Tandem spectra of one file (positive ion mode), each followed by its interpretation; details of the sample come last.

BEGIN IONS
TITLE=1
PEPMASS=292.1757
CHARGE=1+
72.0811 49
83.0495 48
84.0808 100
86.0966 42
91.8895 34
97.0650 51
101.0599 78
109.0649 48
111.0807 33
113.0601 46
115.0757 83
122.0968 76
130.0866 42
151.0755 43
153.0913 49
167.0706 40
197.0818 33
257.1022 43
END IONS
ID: Tentative formulas, best first: C13H26NO6+ (87% of fragment height). If C13H26NO6+: assigned ions: 197.0818 C10H13O4+, 153.0913 C9H13O2+, 151.0755 C9H11O2+, 115.0757 C6H11O2+, 113.0601 C6H9O2+, 111.0807 C7H11O+, 109.0649 C7H9O+, 101.0599 C5H9O2+, 97.0650 C6H9O+, 83.0495 C5H7O+. It comes off at 43 s.

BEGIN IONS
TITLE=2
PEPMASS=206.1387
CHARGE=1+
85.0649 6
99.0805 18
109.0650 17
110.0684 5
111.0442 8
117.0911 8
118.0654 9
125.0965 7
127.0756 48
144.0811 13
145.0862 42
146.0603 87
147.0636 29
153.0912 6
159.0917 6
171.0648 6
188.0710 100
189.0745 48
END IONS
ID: Tentative composition C9H20NO4+. Some main peaks are unassigned, so the spectrum may be mixed. It comes off at 66 s.

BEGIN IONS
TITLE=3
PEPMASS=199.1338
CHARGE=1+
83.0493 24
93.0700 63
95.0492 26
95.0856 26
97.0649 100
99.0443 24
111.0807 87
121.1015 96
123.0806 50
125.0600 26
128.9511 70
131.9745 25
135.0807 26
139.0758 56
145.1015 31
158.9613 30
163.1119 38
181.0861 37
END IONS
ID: Tentative composition C11H19O3+. Confidence 0.77. It comes off at 72 s.
Annotated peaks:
  83.0493 C5H7O+
  93.0700 C7H9+
  95.0492 C6H7O+
  95.0856 C7H11+
  97.0649 C6H9O+
  99.0443 C5H7O2+
  111.0807 C7H11O+
  125.0600 C7H9O2+
  135.0807 C9H11O+
  139.0758 C8H11O2+
  145.1015 C11H13+
  163.1119 C11H15O+

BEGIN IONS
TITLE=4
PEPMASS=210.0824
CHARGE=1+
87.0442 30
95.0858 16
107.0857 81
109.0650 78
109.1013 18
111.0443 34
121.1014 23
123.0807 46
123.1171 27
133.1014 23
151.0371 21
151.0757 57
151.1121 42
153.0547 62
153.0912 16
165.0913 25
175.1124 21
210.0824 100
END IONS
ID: Low-mass fragments fit 133.1014 C10H13+. It comes off at 94 s.

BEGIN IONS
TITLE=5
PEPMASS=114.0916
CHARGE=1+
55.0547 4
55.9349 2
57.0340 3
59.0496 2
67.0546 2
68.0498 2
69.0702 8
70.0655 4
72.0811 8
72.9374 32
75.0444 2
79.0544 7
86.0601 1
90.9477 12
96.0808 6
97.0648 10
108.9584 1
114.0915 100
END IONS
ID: Likely formula C6H11NO ([M+H]+, ion C6H12NO+). Confidence 0.78. It comes off at 102 s.
Annotated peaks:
  55.0547 C4H7+
  57.0340 C3H5O+
  59.0496 C3H7O+
  67.0546 C5H7+
  68.0498 C4H6N+
  69.0702 C5H9+
  70.0655 C4H8N+
  72.0811 C4H10N+
  79.0544 C6H7+
  86.0601 C4H8NO+
  96.0808 C6H10N+
  97.0648 C6H9O+
  114.0915 C6H12NO+ precursor
Structure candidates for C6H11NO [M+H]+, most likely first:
  Caprolactam, OC1=NCCCCC1, p=0.26
  3-iminohexan-2-one, CCCC(=N)C(C)=O, p=0.05
  not listed, p=0.69

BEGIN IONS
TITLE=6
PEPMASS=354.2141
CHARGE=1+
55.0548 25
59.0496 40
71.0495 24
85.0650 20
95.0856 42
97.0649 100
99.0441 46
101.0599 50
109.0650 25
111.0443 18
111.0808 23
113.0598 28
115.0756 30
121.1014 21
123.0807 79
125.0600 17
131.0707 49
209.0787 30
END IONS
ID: Tentative composition C15H32NO8+. Another ion of the same compound would help confirm this. Confidence 0.89. It comes off at 178 s.
Annotated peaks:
  55.0548 C4H7+
  59.0496 C3H7O+
  71.0495 C4H7O+
  85.0650 C5H9O+
  95.0856 C7H11+
  97.0649 C6H9O+
  99.0441 C5H7O2+
  101.0599 C5H9O2+
  109.0650 C7H9O+
  111.0443 C6H7O2+
  111.0808 C7H11O+
  113.0598 C6H9O2+
  115.0756 C6H11O2+
  125.0600 C7H9O2+
  131.0707 C6H11O3+

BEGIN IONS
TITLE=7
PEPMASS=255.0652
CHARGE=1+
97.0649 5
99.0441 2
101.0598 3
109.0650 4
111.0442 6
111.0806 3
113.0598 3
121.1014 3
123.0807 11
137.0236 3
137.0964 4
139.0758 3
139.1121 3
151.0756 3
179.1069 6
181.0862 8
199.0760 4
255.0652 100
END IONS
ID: Likely formula C15H10O4 ([M+H]+, ion C15H11O4+). It comes off at 180 s.

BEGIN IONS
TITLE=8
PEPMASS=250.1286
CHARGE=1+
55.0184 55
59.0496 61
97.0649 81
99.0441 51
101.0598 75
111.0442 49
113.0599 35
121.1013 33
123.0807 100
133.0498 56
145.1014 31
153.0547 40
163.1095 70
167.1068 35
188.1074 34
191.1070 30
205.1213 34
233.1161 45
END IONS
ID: Tentative composition C10H20NO6+. Confidence 0.83. It comes off at 182 s.
Annotated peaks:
  55.0184 C3H3O+
  59.0496 C3H7O+
  97.0649 C6H9O+
  99.0441 C5H7O2+
  101.0598 C5H9O2+
  111.0442 C6H7O2+
  113.0599 C6H9O2+
  133.0498 C5H9O4+
  153.0547 C8H9O3+

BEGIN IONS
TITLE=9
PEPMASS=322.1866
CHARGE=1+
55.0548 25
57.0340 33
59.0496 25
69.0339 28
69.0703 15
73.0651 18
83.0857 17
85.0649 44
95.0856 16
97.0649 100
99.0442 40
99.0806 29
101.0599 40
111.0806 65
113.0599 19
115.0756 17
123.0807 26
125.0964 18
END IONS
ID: Likely formula C14H24O7 ([M+NH4]+, ion C14H28NO7+). Confidence 0.86. It comes off at 216 s.
Annotated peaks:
  55.0548 C4H7+
  57.0340 C3H5O+
  59.0496 C3H7O+
  69.0339 C4H5O+
  69.0703 C5H9+
  73.0651 C4H9O+
  83.0857 C6H11+
  85.0649 C5H9O+
  95.0856 C7H11+
  97.0649 C6H9O+
  99.0442 C5H7O2+
  99.0806 C6H11O+
  101.0599 C5H9O2+
  111.0806 C7H11O+
  113.0599 C6H9O2+
  115.0756 C6H11O2+

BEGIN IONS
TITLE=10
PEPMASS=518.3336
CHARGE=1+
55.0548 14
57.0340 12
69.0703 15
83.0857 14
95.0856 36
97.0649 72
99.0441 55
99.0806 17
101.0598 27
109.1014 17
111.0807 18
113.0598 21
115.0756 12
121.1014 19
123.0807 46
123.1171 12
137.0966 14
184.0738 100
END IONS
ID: Low-mass fragments fit 123.1171 C9H15+, 115.0756 C6H11O2+, 113.0598 C6H9O2+, 111.0807 C7H11O+, 109.1014 C8H13+, 101.0598 C5H9O2+, 99.0806 C6H11O+, 99.0441 C5H7O2+, 97.0649 C6H9O+, 95.0856 C7H11+, 83.0857 C6H11+, 69.0703 C5H9+, 57.0340 C3H5O+, 55.0548 C4H7+. Tentative formulas, best first: C27H52NO4S2+ (100% of fragment height). It comes off at 302 s.

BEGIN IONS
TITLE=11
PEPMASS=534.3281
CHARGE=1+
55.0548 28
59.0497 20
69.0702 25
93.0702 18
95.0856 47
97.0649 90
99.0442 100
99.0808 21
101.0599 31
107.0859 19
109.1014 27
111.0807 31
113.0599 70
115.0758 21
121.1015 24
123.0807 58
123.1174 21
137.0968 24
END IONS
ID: Tentative composition C26H49N2O7S+. What was isolated is the M+1 isotope of that ion. Confidence 0.52. It comes off at 303 s.

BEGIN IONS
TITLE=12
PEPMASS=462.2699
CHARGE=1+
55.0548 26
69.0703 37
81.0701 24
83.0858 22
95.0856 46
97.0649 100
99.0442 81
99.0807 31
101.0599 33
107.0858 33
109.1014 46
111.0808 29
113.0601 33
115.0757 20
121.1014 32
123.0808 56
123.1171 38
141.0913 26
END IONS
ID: Tentative formulas, best first: C22H40NO9+ (100% of fragment height). If C22H40NO9+: fragment formulas: 141.0913 C8H13O2+, 123.1171 C9H15+, 115.0757 C6H11O2+, 113.0601 C6H9O2+, 111.0808 C7H11O+, 109.1014 C8H13+, 107.0858 C8H11+, 101.0599 C5H9O2+, 99.0807 C6H11O+, 99.0442 C5H7O2+, 97.0649 C6H9O+, 95.0856 C7H11+, 83.0858 C6H11+, 81.0701 C6H9+, 69.0703 C5H9+, 55.0548 C4H7+. It comes off at 309 s.

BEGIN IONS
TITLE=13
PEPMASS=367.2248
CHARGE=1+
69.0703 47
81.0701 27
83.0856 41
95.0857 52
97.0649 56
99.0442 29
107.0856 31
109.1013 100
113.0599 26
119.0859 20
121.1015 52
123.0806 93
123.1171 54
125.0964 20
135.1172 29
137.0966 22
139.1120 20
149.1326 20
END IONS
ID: Tentative composition C19H36KO4+. Another ion of the same compound would help confirm this. Confidence 0.73. It comes off at 322 s.
Annotated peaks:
  69.0703 C5H9+
  81.0701 C6H9+
  83.0856 C6H11+
  95.0857 C7H11+
  97.0649 C6H9O+
  99.0442 C5H7O2+
  107.0856 C8H11+
  109.1013 C8H13+
  113.0599 C6H9O2+
  119.0859 C9H11+
  123.1171 C9H15+
  135.1172 C10H15+
  139.1120 C9H15O+
  149.1326 C11H17+

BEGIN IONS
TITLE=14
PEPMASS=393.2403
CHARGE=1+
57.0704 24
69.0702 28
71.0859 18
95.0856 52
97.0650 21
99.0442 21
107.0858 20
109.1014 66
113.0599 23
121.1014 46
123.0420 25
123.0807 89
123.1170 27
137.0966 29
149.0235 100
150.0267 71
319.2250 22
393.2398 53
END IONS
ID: Tentative composition C21H38KO4+. Another ion of the same compound would help confirm this. Confidence 0.86. It comes off at 332 s.
Annotated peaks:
  57.0704 C4H9+
  69.0702 C5H9+
  71.0859 C5H11+
  95.0856 C7H11+
  97.0650 C6H9O+
  99.0442 C5H7O2+
  107.0858 C8H11+
  109.1014 C8H13+
  113.0599 C6H9O2+
  123.1170 C9H15+
  393.2398 C21H38KO4+ precursor

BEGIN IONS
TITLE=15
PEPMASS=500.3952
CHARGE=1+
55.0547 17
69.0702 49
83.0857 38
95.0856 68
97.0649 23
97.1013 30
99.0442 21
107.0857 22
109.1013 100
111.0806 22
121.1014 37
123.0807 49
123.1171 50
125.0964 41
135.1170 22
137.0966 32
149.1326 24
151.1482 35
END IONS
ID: Tentative composition C28H54NO6+. The call may need more than this one scan. Confidence 0.57. It comes off at 360 s.
Annotated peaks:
  55.0547 C4H7+
  69.0702 C5H9+
  83.0857 C6H11+
  95.0856 C7H11+
  97.0649 C6H9O+
  97.1013 C7H13+
  99.0442 C5H7O2+
  107.0857 C8H11+
  109.1013 C8H13+
  111.0806 C7H11O+
  123.1171 C9H15+
  135.1170 C10H15+
  149.1326 C11H17+
  151.1482 C11H19+

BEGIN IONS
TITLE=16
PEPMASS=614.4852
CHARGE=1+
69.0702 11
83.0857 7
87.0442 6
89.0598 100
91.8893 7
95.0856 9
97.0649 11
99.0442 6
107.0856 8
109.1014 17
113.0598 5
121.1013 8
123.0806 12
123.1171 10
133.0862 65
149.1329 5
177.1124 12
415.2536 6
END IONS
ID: Tentative composition C31H68NO10+. Confidence 0.70. It comes off at 372 s.
Annotated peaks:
  69.0702 C5H9+
  83.0857 C6H11+
  87.0442 C4H7O2+
  89.0598 C4H9O2+
  95.0856 C7H11+
  97.0649 C6H9O+
  99.0442 C5H7O2+
  107.0856 C8H11+
  109.1014 C8H13+
  113.0598 C6H9O2+
  123.1171 C9H15+
  133.0862 C6H13O3+
  149.1329 C11H17+
  177.1124 C8H17O4+
  415.2536 C18H39O10+
Structure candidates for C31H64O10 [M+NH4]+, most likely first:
  CCCCCCCCCCCCCOCCOCCOCCOCCOCCOCCOCCOCCOCCO, p=0.24
  not listed, p=0.76

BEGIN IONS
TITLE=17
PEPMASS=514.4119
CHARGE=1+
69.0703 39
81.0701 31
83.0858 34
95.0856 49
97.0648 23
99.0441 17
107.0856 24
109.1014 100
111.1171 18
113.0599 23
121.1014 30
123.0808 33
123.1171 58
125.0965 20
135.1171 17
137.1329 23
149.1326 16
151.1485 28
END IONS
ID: Likely formula C29H52O6 ([M+NH4]+, ion C29H56NO6+). Confidence 0.88. It comes off at 377 s.
Annotated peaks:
  69.0703 C5H9+
  81.0701 C6H9+
  83.0858 C6H11+
  95.0856 C7H11+
  97.0648 C6H9O+
  99.0441 C5H7O2+
  107.0856 C8H11+
  109.1014 C8H13+
  111.1171 C8H15+
  113.0599 C6H9O2+
  123.1171 C9H15+
  135.1171 C10H15+
  137.1329 C10H17+
  149.1326 C11H17+
  151.1485 C11H19+

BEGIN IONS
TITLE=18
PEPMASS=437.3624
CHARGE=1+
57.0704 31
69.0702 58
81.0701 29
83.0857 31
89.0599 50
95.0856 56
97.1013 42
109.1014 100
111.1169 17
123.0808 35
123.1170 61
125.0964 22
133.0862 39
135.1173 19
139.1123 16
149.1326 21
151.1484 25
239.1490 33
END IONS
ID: Tentative composition C27H49O4+. Confidence 0.54. It comes off at 402 s.
Annotated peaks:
  57.0704 C4H9+
  69.0702 C5H9+
  81.0701 C6H9+
  83.0857 C6H11+
  95.0856 C7H11+
  97.1013 C7H13+
  109.1014 C8H13+
  111.1169 C8H15+
  123.1170 C9H15+
  135.1173 C10H15+
  139.1123 C9H15O+
  149.1326 C11H17+
  151.1484 C11H19+

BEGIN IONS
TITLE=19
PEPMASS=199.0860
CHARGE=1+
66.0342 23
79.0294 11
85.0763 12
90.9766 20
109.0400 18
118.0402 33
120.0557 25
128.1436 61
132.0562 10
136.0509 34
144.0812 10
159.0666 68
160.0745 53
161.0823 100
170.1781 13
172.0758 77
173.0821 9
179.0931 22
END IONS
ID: Neutral losses: HCN to 172.0758. Low-mass fragments fit 159.0666 C8H7N4+, 144.0812 C10H10N+, 132.0562 C7H6N3+, 109.0400 C5H5N2O+, 85.0763 C4H9N2+, 79.0294 C4H3N2+, 66.0342 C4H4N+. It comes off at 438 s.

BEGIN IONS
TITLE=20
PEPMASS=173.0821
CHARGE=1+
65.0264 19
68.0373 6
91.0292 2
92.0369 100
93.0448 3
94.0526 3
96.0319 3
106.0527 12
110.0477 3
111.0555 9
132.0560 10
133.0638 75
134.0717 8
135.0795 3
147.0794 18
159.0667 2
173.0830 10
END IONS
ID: Tentative composition C9H9N4+. Possibly formed in the source. Confidence 0.89. It comes off at 455 s.
Annotated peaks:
  65.0264 C4H3N+•
  92.0369 C5H4N2+•
  106.0527 C6H6N2+•
  132.0560 C7H6N3+
  133.0638 C7H7N3+•
  134.0717 C7H8N3+
  147.0794 C8H9N3+•
  173.0830 C9H9N4+ precursor

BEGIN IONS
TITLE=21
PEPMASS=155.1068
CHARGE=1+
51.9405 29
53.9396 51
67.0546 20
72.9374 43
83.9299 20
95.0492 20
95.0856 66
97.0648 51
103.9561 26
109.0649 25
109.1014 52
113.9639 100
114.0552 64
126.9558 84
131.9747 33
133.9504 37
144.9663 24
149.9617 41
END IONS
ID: Likely formula C9H14O2 ([M+H]+, ion C9H15O2+). Some main peaks are unassigned, so the spectrum may be mixed. It comes off at 534 s.

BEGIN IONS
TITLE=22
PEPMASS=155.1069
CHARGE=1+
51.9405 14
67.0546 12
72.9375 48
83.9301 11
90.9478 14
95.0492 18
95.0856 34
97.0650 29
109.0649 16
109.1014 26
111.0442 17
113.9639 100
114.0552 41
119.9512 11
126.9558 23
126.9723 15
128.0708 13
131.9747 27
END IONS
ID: Likely formula C9H14O2 ([M+H]+, ion C9H15O2+). Some main peaks are unassigned, so the spectrum may be mixed. It comes off at 600 s.

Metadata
Source: Mus musculus
Instrument: Q Exactive
Preparation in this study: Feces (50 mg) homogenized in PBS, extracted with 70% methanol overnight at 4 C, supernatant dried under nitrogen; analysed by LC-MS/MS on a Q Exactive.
Run details: treatment: mono-colonized with Prevotella copri; material: feces
Project: Mono-Colonized GF Reporter Mice
